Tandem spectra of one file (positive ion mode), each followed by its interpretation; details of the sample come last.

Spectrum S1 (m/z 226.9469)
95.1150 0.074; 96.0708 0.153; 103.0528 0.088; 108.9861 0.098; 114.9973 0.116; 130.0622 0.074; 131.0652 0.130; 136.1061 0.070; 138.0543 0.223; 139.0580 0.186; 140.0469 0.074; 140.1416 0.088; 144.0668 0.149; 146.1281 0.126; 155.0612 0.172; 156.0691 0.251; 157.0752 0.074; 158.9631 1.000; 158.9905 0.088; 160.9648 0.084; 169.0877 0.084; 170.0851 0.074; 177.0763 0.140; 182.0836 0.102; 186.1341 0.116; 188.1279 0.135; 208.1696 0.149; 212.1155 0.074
Formula: undetermined. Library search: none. RT 1.5 min.

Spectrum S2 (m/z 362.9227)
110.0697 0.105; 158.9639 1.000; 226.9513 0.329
Reads as inorganic or metal-containing ion. Confidence 0.80. RT 1.5 min.

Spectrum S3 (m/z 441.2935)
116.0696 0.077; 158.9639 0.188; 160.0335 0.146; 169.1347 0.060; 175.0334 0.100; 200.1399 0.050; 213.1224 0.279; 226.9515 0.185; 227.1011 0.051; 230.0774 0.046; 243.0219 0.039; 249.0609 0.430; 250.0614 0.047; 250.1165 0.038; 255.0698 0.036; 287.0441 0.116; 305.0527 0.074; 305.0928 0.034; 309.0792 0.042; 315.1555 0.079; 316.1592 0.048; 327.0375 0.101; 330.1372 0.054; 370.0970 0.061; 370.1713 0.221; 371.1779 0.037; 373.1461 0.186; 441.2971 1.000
Small ions: 116.0696 C5H10NO2+. Formula: undetermined. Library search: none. RT 1.5 min.

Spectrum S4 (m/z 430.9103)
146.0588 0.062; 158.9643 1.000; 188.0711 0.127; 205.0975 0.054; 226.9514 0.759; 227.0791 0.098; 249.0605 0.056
Reads as salt cluster ion (C6O6F9Na4+). Confidence 0.89. RT 1.6 min.

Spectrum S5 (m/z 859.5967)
175.0346 0.055 C8H8NaO3+; 226.9512 0.099; 249.0605 0.667 C9H13O8+; 250.0657 0.054; 264.1326 0.042; 311.0098 0.075; 385.0352 0.240; 386.0387 0.042; 396.1108 0.051; 441.2978 1.000; 442.3013 0.237; 467.1504 0.041; 588.9937 0.074
Composition C52H84NaO8+; not identified further. A better scan would help confirm this. Confidence 0.91. RT 1.6 min.
Structure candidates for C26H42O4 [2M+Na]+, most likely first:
- Diisononyl phthalate, CC(C)CCCCCCOC(=O)c1ccccc1C(=O)OCCCCCCC(C)C 0.29
- Dinonyl phthalate, CCCCCCCCCOC(=O)c1ccccc1C(=O)OCCCCCCCCC 0.05
- bis(2-ethylheptyl) benzene-1,2-dicarboxylate, CCCCCC(CC)COC(=O)c1ccccc1C(=O)OCC(CC)CCCCC 0.04
- bis(2,6-dimethylheptyl) benzene-1,2-dicarboxylate, CC(C)CCCC(C)COC(=O)c1ccccc1C(=O)OCC(C)CCCC(C)C 0.04
- Di(2,6-dimethyl-4-heptyl) phthalate, CC(C)CC(CC(C)C)OC(=O)c1ccccc1C(=O)OC(CC(C)C)CC(C)C 0.03
- something else 0.55

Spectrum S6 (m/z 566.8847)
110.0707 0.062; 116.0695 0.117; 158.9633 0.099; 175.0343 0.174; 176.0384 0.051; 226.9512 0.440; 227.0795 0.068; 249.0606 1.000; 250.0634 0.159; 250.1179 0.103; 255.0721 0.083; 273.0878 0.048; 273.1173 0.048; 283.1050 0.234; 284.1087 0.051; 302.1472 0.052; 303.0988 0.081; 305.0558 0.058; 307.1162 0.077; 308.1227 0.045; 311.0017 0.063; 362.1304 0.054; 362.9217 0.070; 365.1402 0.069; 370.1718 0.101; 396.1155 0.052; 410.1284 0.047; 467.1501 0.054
Reads as inorganic or metal-containing ion. A better scan would help confirm this. Confidence 0.56. RT 1.6 min.

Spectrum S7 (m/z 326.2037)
98.0588 0.105 C5H8NO+; 116.0696 0.564 C5H10NO2+; 130.0644 0.041 C9H8N+; 141.1014 0.056 C7H13N2O+; 183.1490 0.095 C10H19N2O+; 186.1236 0.067 C8H16N3O2+; 187.1079 0.060 C8H15N2O3+; 211.1436 0.047 C11H19N2O2+; 213.1235 1.000 C10H17N2O3+; 214.1267 0.111
[M+H]+ of C16H27N3O4; a weak lead is Ile-Pro-Pro, CCC(C)C(N)C(=O)N1CCCC1C(=O)N1CCCC1C(=O)O or something close to it. Confidence 0.52. RT 1.6 min.
Structure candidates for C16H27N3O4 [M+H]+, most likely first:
- Ile-Pro-Pro, CCC(C)C(N)C(=O)N1CCCC1C(=O)N1CCCC1C(=O)O 0.38
- Leu-Pro-Pro, CC(C)CC(N)C(=O)N1CCCC1C(=O)N1CCCC1C(=O)O 0.30
- something else 0.32

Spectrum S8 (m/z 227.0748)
96.0795 0.042; 113.0329 0.060; 113.1059 0.115; 116.0697 1.000 C5H10NO2+; 117.0736 0.061; 118.0650 0.048 C8H8N+; 120.0796 0.065 C8H10N+; 130.0652 0.044 C9H8N+ (C2H4NNaO2 lost); 141.1014 0.147; 155.0595 0.127 C10H7N2+ (CH5NaO2 lost); 183.0889 0.056 C10H12N2Na+ (CO2 lost); 212.1182 0.243
[M+Na]+ of C11H12N2O2; best candidate, uncertain: Tryptophan, NC(Cc1c[nH]c2ccccc12)C(=O)O. This ion alone may not settle the call. Confidence 0.61. RT 1.6 min.

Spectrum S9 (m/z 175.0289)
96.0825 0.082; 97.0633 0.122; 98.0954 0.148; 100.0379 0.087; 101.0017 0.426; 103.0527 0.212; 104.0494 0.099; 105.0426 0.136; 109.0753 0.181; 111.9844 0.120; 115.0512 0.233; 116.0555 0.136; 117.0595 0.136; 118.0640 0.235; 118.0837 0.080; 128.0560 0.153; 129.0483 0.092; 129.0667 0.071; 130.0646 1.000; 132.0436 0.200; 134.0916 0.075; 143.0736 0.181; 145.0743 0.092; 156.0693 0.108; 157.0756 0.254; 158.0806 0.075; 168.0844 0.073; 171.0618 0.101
Formula: undetermined. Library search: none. RT 1.7 min.

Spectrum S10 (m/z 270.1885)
97.9691 0.206; 98.0582 0.622; 110.0594 0.253 C6H8NO+; 113.1071 0.211 C6H13N2+; 115.0520 0.108 C9H7+; 116.0714 0.086 C5H10NO2+; 120.0818 0.219 C8H10N+; 121.0393 0.097 C6H5N2O+; 122.0583 0.093 C7H8NO+; 125.0691 0.111 C6H9N2O+; 128.0709 0.090 C6H10NO2+; 130.0866 0.127 C6H12NO2+; 139.0545 0.084; 141.0025 0.091; 141.1020 0.240 C7H13N2O+; 142.1221 0.783 C8H16NO+; 152.0153 0.127; 166.1233 0.086 C10H16NO+; 169.0953 0.086 C8H13N2O2+; 180.1391 0.088; 183.1486 0.557 C10H19N2O+ (C2H5N3O lost); 184.1530 0.145; 197.1279 0.099 C10H17N2O2+ (C2H7N3 lost); 207.1491 0.154; 211.1430 1.000 C11H19N2O2+ (CH5N3 lost); 212.1466 0.095; 224.1772 0.086; 270.1899 0.285 precursor
Likely formula C12H23N5O2 ([M+H]+, ion C12H24N5O2+). A better scan would help confirm this. Confidence 0.81. RT 1.7 min.
Structure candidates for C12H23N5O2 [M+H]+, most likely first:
- cyclo(L-Leu-Arg), CC(C)CC1NC(=O)C(CCCNC(=N)N)NC1=O 0.49
- CCC(C)C1NC(=O)C(CCCNC(=N)N)NC1=O (in silico) 0.04
- something else 0.47

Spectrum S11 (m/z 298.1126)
98.0943 0.161 C6H12N+; 103.0515 0.087 C3H7N2O2+; 110.0693 0.380 C5H8N3+; 112.1118 0.071 C7H14N+; 116.0703 0.316 C5H10NO2+; 120.0804 0.173 C8H10N+; 129.1014 0.136; 130.0628 0.095 C9H8N+; 134.0700 0.069 C7H8N3+; 136.0622 0.066; 136.0776 0.073; 139.0871 0.097 C7H11N2O+; 146.0581 0.151 C9H8NO+; 147.0918 0.114 C9H11N2+; 149.0681 0.095; 154.0861 0.074 C8H12NO2+; 159.1142 0.098; 164.0927 1.000; 165.0693 0.101; 165.0966 0.086; 178.0738 0.079; 183.1113 0.065 C9H15N2O2+; 183.1489 0.085; 192.0921 0.078; 199.1087 0.104 C9H15N2O3+ (C2HN3O2 lost); 220.0905 0.131 C7H14N3O5+ (C4H2N2 lost); 295.1688 0.077; 298.1148 0.169 precursor
Best ion formula, uncertain: C11H16N5O5+. A better scan would help confirm this. Confidence 0.79. RT 1.7 min.

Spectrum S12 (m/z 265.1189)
96.0432 0.042 C5H6NO+; 97.9670 0.046; 98.0587 0.458 C5H8NO+; 99.0624 0.041; 103.0201 0.208 C4H7OS+; 107.0481 1.000 C7H7O+; 108.0509 0.140; 113.0705 0.140 C5H9N2O+; 116.0698 0.184 C5H10NO2+; 118.0853 0.043 C5H12NO2+; 119.0482 0.089 C8H7O+; 121.0633 0.045 C8H9O+; 130.0853 0.145 C6H12NO2+; 132.0825 0.053 C6H14NS+; 136.0750 0.516 C8H10NO+; 137.0777 0.104; 154.0731 0.182; 155.0803 0.142 C7H11N2O2+; 202.0902 0.044 C9H16NO2S+ (CH5NO2 lost); 261.1246 0.050
Likely formula C10H20N2O4S ([M+H]+, ion C10H21N2O4S+). Confidence 0.86. RT 1.7 min.

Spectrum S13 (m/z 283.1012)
103.0528 0.141; 116.0694 0.262 C5H10NO2+; 118.0641 0.296 C8H8N+; 120.0800 1.000 C8H10N+; 121.0831 0.091; 132.0805 0.085 C9H10N+; 141.1014 0.176 C7H13N2O+; 144.0801 0.246 C10H10N+; 146.0592 0.706 C9H8NO+; 147.0626 0.085; 159.0917 0.115 C10H11N2+; 164.0928 0.100; 166.0871 0.088 C9H12NO2+; 170.0597 0.111 C11H8NO+; 173.0923 0.081; 188.0704 0.699 C11H10NO2+ (C3H6NNaO lost); 189.0732 0.120; 191.0858 0.504; 192.0929 0.705; 193.0962 0.215; 202.0772 0.160; 203.0838 0.187; 204.0917 0.125; 205.0982 0.135; 219.0803 0.110; 220.0885 0.831; 221.0913 0.219; 235.1105 0.098
[M+Na]+ of C14H16N2O3; probably cyclo(tyrosyl-prolyl), O=C1NC(Cc2ccc(O)cc2)C(=O)N2CCCC12 or a near isomer. Class: Carboxylic acids and derivatives. This ion alone may not settle the call. Confidence 0.75. RT 1.8 min.

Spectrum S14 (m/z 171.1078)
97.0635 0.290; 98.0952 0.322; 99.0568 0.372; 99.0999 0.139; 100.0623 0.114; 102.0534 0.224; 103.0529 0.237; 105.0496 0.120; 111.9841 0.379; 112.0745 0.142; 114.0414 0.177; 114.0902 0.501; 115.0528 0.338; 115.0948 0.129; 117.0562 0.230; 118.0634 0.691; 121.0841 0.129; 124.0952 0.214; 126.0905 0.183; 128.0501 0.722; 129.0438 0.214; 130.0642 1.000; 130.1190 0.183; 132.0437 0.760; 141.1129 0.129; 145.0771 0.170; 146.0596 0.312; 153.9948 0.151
Small ions: 98.0952 C6H12N+. Formula: undetermined. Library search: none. RT 1.8 min.

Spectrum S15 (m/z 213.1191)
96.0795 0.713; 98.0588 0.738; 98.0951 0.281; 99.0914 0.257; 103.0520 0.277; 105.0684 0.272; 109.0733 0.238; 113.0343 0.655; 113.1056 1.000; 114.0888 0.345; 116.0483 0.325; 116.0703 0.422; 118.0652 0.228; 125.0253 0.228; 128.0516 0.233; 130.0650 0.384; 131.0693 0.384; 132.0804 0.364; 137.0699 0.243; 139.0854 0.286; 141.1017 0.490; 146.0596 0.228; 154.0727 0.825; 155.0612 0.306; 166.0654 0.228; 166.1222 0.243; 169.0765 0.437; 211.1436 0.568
Small ions: 116.0703 C5H10NO2+, 113.1056 C6H13N2+, 99.0914 C5H11N2+, 98.0951 C6H12N+. Formula: undetermined. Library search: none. RT 1.9 min.

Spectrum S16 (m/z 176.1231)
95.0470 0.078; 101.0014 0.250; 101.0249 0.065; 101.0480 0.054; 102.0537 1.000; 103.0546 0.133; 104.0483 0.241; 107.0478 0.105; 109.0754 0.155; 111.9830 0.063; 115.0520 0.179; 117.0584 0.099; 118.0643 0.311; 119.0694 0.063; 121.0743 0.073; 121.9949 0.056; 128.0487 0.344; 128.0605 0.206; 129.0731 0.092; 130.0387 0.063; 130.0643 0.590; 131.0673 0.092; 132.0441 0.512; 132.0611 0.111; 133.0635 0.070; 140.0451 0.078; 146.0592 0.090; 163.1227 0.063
Formula: undetermined. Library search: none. RT 1.9 min.

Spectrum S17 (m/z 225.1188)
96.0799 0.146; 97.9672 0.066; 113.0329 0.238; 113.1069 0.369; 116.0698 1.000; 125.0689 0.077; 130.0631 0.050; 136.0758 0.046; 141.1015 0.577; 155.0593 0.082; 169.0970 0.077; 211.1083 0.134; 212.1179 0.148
Small ions: 116.0698 C5H10NO2+, 113.1069 C6H13N2+. Formula: undetermined. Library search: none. RT 1.9 min.

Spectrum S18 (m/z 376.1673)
95.0589 0.178 C5H7N2+; 102.0535 1.000 C4H8NO2+; 110.0709 0.058 C5H8N3+; 116.0696 0.129 C5H10NO2+; 122.0702 0.282 C6H8N3+; 129.0644 0.061 C5H9N2O2+; 129.1009 0.045; 130.0491 0.151 C5H8NO3+; 132.1014 0.299 C6H14NO2+; 133.0587 0.057 C4H9N2O3+; 136.0747 0.080 C8H10NO+; 144.0661 0.061 C6H10NO3+; 154.0492 0.128 C7H8NO3+; 171.0760 0.063 C7H11N2O3+; 172.0591 0.075 C7H10NO4+; 181.0620 0.048; 182.0450 0.150 C8H8NO4+; 197.1282 0.146 C10H17N2O2+; 199.0733 0.080 C13H11O2+; 201.1237 0.057 C9H17N2O3+; 217.0815 0.790 C8H13N2O5+; 218.0853 0.086; 235.1555 0.124; 243.1345 0.112 C11H19N2O4+; 245.0774 0.152; 247.1284 0.058 C10H19N2O5+; 263.1497 0.057 C12H23O6+; 294.1447 0.057 C14H20N3O4+ (CH6O4 lost)
Likely formula C15H25N3O8 ([M+H]+, ion C15H26N3O8+). Confidence 0.96. RT 1.9 min.
Structure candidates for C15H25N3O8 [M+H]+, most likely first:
- Asp-Glu-Ile, CCC(C)C(NC(=O)C(CCC(=O)O)NC(=O)C(N)CC(=O)O)C(=O)O 0.07
- Asp-Glu-Leu, CC(C)CC(NC(=O)C(CCC(=O)O)NC(=O)C(N)CC(=O)O)C(=O)O 0.06
- something else 0.87

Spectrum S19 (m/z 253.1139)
103.0529 0.121 C8H7+; 120.0798 1.000 C8H10N+; 121.0834 0.090; 166.0860 0.142 C9H12NO2+ (C3H5NO2 lost)
[M+H]+ of C12H16N2O4; a weak lead is Ser-phe, NC(CO)C(=O)NC(Cc1ccccc1)C(=O)O or something close to it. Confidence 0.67. RT 2.0 min.
Structure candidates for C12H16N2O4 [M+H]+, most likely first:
- Ser-phe, NC(CO)C(=O)NC(Cc1ccccc1)C(=O)O 0.67
- something else 0.33

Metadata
Organism: Photorhabdus or Xenorhabdus
MS platform: impact
Preparation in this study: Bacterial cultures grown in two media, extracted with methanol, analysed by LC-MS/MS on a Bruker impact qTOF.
Extract: methanol
Method: Bruker impact qTOF LC-MS/MS
Material: bacterial culture extract
Title: PhotoXeno Thai screen
MassIVE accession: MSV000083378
